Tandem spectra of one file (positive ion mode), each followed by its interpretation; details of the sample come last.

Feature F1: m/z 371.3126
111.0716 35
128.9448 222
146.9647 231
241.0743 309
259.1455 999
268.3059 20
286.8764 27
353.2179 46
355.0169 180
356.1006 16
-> Tentative composition C22H43O4+. A better scan would help confirm this. Much of the strong signal is not assigned to this ion. tR 0.5 min.

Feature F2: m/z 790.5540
605.6088 999
606.2980 47
681.5421 51 C37H78O8P+
705.4509 163
746.7843 59
754.5680 52
760.9387 47
772.5570 77
773.4657 71
781.4454 74
-> Tentative composition C42H81NO10P+. tR 0.7 min.

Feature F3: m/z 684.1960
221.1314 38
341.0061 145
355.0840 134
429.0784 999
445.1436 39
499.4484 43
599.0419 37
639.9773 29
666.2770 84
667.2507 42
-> Reads as siloxane background ion. A better scan would help confirm this. tR 0.8 min.

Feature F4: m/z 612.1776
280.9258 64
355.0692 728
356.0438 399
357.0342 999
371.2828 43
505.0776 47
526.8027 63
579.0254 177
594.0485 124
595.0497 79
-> Reads as siloxane background ion. A better scan would help confirm this. tR 0.9 min.

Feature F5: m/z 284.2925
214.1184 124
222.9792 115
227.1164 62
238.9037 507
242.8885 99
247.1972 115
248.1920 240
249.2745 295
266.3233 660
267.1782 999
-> Tentative composition C18H38NO+. tR 1.1 min.

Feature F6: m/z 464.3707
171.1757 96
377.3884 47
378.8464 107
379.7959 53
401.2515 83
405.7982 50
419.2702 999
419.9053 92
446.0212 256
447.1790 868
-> Tentative composition C28H50NO4+. A better scan would help confirm this. Much of the strong signal is not assigned to this ion. tR 1.3 min.

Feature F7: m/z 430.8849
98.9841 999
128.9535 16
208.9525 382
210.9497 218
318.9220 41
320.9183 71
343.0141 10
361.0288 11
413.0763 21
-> Reads as inorganic or metal-containing ion. tR 1.4 min.

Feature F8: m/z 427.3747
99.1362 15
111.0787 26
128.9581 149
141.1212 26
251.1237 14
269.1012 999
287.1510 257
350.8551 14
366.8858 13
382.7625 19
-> Composition C26H51O4+; not identified further. A better scan would help confirm this. Much of the strong signal is not assigned to this ion. tR 1.7 min.

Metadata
Organism or sample type: Mus musculus
MS platform: LTQ Orbitrap Velos
This injection: treatment: wild-type West Nile virus; time: 1 days; strain: C57BL/6J; extract: MPLEx chloroform/methanol, lipid phase; material: brain cortex; method: LC-MS/MS lipidomics, positive mode, C18 150 mm
Dataset: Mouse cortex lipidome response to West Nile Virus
